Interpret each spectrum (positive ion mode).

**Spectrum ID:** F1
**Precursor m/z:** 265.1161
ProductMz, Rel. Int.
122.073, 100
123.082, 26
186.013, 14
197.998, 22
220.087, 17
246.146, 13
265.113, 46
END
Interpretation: Ion formula probably C12H17N4OS+. This scan alone may not settle the call. Confidence 0.80. RT 114 s.
Assigned peaks: 123.082 C8H11O+ | 265.113 C12H17N4OS+ (precursor)

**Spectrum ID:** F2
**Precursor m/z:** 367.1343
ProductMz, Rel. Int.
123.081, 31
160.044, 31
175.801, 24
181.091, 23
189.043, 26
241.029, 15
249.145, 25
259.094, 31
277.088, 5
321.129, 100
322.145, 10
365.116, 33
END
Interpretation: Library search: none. Candidate ion formulas, none certain: C17H23N2O5S+, score 0.54. Top candidate: [M+H]+ of C17H22N2O5S. Assuming C17H23N2O5S+: fragment formulas: 321.129 C16H21N2O3S+, 259.094 C14H15N2OS+, 241.029 C9H9N2O4S+, 181.091 C7H17O3S+, 160.044 C6H10NO2S+, 123.081 C8H11O+. Losses from the precursor: CH2O2 to 321.129. RT 126 s.

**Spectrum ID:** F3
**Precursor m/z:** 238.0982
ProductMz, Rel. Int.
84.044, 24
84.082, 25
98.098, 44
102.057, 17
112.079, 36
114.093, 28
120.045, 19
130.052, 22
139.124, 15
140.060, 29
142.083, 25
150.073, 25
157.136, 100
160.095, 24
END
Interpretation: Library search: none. No confident formula. Small ions: 157.136 C8H17N2O+, 114.093 C6H12NO+, 98.098 C6H12N+, 84.082 C5H10N+. RT 130 s.

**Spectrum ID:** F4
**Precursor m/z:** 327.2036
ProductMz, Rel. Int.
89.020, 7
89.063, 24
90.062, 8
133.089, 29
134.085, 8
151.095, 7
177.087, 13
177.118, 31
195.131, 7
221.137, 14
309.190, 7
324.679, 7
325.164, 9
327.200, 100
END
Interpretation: Ion formula C14H31O8+; adduct and structure open. RT 135 s.

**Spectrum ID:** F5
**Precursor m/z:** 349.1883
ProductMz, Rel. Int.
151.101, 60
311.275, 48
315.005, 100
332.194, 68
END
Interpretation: Ion formula probably C14H30NaO8+. This ion alone may not settle the call. RT 140 s.

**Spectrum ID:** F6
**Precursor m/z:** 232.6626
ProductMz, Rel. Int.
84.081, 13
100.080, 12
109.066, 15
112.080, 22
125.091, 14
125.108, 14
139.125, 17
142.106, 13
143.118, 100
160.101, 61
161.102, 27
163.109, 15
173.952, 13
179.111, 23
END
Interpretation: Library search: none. No confident formula. RT 149 s.

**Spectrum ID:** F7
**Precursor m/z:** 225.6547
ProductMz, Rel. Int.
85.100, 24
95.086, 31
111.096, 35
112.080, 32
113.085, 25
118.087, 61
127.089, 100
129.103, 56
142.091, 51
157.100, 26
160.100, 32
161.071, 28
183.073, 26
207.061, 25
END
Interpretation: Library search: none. No confident formula. RT 155 s.

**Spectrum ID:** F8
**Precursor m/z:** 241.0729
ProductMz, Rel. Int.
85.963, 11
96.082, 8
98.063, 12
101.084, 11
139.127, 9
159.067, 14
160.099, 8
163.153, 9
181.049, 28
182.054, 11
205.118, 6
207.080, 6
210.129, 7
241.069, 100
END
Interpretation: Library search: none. No confident formula. Losses from the precursor: C2H4O2 to 181.049. Small ions: 96.082 C6H10N+. RT 169 s.

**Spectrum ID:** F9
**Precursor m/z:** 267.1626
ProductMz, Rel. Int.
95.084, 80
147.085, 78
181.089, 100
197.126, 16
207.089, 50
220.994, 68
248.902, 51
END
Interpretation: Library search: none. Candidate ion formulas, none certain: C12H27O4S+, score 0.14. RT 177 s.

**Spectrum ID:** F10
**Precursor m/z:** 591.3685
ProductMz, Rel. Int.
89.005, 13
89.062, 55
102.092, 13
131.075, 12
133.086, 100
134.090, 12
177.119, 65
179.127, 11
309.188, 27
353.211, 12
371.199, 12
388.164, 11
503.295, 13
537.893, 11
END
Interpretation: Likely HO-PEG13-OH, OCCOCCOCCOCCOCCOCCOCCOCCOCCOCCOCCOCCOCCO (C26H54O14, [M+H]+). RT 178 s.

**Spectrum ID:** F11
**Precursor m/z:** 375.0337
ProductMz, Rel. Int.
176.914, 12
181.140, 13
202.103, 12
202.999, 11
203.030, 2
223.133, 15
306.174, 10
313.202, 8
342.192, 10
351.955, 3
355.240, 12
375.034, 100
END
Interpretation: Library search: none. Candidate ion formulas, none certain: C15H19Cl2FKO3+, score 0.94. Top candidate: [M+K]+ of C15H19Cl2FO3. Assuming C15H19Cl2FKO3+: peaks explained: 223.133 C13H19O3+, 181.140 C12H18F+, 176.914 C3ClFKO3+. RT 194 s.

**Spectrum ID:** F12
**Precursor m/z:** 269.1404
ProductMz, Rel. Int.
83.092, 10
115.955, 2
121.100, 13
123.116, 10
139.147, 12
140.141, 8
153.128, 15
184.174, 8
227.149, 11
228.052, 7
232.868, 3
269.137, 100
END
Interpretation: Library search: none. Candidate ion formulas, none certain: C14H21O5+, score 0.35. Small ions: 139.147 C10H19+. RT 202 s.

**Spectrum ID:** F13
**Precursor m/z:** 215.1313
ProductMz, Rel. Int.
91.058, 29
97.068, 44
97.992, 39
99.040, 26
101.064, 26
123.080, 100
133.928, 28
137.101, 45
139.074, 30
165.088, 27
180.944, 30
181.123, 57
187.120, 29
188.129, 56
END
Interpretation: Ion formula probably C11H19O4+. The call may need more than this one scan. Some main peaks are unassigned, so the spectrum may be mixed. RT 209 s.

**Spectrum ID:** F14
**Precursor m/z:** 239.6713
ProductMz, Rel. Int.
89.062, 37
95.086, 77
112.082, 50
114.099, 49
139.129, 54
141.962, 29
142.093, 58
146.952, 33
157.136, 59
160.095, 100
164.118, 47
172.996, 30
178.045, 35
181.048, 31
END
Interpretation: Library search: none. No confident formula. RT 211 s.

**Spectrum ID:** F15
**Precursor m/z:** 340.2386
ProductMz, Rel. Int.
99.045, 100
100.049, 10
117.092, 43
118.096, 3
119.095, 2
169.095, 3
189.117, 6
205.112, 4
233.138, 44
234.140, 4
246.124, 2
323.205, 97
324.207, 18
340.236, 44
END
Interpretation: Likely formula C15H30O7 ([M+NH4]+, ion C15H34NO7+). Likely class: Carboxylic acids and derivatives. This scan alone may not settle the call. Confidence 0.82. RT 212 s.
Assigned peaks: 99.045 C5H7O2+ | 117.092 C6H13O2+ | 323.205 C15H31O7+ | 340.236 C15H34NO7+ (precursor)
Chance of each structure for C15H30O7 [M+NH4]+: CCOCCOCCOCCC(=O)OCCOCCOCC (in silico) (16%) | other (84%)

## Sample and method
Species: Homo sapiens
Instrument: maXis
Preparation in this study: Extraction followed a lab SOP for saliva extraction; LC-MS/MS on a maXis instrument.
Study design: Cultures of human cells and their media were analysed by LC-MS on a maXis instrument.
Method: maXis
Material: cell culture
Project: Human cell cultures
Repository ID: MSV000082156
